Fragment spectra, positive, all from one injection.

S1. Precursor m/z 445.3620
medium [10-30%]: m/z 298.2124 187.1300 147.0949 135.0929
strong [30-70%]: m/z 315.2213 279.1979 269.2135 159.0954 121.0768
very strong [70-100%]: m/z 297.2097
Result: Unassigned. RT 363 s.

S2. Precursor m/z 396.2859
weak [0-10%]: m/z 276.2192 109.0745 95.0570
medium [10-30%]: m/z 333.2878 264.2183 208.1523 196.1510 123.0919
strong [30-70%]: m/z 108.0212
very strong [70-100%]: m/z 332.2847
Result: By mass alone: 123.0919 C7H11N2+. RT 363 s.

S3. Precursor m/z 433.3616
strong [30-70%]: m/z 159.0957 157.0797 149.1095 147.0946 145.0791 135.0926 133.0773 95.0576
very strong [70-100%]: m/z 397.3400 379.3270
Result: Precursor loses 2 H2O to 397.3400. RT 369 s.

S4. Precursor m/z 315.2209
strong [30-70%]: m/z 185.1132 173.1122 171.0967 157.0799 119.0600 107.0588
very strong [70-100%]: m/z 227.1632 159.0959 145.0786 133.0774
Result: No confident match or formula. RT 375 s.

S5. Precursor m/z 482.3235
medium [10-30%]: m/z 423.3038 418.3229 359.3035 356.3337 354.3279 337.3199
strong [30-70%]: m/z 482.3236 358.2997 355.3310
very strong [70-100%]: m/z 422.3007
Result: Precursor loses C2H4O2 to 422.3007. RT 377 s.

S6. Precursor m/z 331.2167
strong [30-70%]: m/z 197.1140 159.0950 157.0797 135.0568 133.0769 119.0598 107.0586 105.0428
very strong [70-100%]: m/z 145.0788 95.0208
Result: By mass alone: 119.0598 C7H7N2+. RT 386 s.

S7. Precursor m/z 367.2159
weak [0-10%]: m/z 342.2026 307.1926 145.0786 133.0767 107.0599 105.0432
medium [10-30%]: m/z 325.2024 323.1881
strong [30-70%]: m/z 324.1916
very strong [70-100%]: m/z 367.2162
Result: By mass alone: 107.0599 C6H7N2+. RT 387 s.

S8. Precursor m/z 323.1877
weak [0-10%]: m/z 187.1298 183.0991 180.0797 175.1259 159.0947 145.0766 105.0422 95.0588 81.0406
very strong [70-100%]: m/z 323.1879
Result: No annotation. RT 388 s.

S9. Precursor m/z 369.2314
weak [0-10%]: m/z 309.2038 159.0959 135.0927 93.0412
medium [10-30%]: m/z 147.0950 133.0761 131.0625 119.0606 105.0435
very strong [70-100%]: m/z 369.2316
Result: By mass alone: 119.0606 C7H7N2+. RT 395 s.

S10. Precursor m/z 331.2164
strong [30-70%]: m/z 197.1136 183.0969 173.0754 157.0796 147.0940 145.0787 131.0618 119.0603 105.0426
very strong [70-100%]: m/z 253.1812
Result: By mass alone: 119.0603 C7H7N2+. RT 412 s.

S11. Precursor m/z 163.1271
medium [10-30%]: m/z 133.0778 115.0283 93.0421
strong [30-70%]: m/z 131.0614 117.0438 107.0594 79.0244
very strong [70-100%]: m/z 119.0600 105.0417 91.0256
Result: No confident match or formula. RT 413 s.

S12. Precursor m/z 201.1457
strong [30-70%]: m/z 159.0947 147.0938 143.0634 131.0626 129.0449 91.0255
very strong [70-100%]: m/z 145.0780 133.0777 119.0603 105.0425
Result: Unknown. RT 414 s.

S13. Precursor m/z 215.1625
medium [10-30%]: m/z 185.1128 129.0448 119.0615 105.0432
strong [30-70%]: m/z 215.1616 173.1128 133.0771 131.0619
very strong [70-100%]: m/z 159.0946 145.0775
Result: Not annotated. RT 415 s.

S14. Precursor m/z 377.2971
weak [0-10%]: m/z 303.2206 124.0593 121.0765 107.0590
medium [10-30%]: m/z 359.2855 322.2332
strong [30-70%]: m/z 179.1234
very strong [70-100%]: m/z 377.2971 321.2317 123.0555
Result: Precursor loses H2O to 359.2855. By mass alone: 123.0555 C6H7N2O+. RT 419 s.

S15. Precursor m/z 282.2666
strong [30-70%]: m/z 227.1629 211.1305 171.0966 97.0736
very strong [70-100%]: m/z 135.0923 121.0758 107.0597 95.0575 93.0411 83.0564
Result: Not annotated. RT 429 s.

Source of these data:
Organism or sample type: Sarcophyton glaucum
MS platform: maXis
Preparation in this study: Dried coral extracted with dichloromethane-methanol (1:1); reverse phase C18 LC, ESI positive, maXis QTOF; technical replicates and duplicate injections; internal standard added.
Latitude and longitude as deposited: 7.08 N, 134.26 E
Strain: S. glaucum clade D
Setting: Turtle Cove
Extract: dichloromethane-methanol (1:1)
Material: soft coral crude extract
Method: C18 reverse phase, ESI positive, maXis
Dataset: Sarcophyton coral samples from Palau
Keywords: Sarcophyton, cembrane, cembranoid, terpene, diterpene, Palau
